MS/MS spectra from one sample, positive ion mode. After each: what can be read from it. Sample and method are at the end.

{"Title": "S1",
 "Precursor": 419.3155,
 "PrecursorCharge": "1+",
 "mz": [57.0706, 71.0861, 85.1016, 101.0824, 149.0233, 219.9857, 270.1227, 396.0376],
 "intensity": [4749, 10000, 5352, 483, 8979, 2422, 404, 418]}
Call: Likely formula C26H42O4 ([M+H]+, ion C26H43O4+). Class: Benzene and substituted derivatives. Estimated probability 0.97. Eluted at 1.1 min.
Ranked candidates for C26H42O4 [M+H]+: Diisononyl phthalate, CC(C)CCCCCCOC(=O)c1ccccc1C(=O)OCCCCCCC(C)C 30% | Bis(3,5,5-trimethylhexyl) phthalate, CC(CCOC(=O)c1ccccc1C(=O)OCCC(C)CC(C)(C)C)CC(C)(C)C 5% | bis(2,4-dimethylheptyl) benzene-1,2-dicarboxylate, CCCC(C)CC(C)COC(=O)c1ccccc1C(=O)OCC(C)CC(C)CCC 3% | none of these 62%
Assigned peaks: 57.0706 C4H9+ | 71.0861 C5H11+ | 85.1016 C6H13+ | 149.0233 C8H5O3+

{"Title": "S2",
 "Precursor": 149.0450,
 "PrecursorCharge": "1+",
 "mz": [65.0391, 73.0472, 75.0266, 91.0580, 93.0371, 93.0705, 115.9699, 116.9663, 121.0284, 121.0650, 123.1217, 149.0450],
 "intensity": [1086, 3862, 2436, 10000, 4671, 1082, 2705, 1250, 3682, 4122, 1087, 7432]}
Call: Unknown. Eluted at 1.1 min.

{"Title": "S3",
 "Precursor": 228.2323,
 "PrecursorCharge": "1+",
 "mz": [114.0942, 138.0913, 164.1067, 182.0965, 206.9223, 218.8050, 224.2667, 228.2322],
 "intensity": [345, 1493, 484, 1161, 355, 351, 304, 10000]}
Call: Best ion formula, uncertain: C14H30NO+. This scan alone may not settle the call. Eluted at 1.0 min.

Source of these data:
Listed for the study as a whole: Botrytis cinerea, Bacillus subtilis
Instrument: Q Exactive HF
Sample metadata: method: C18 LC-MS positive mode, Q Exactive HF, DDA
Dataset: Botrytis-Bacillus - Interaction
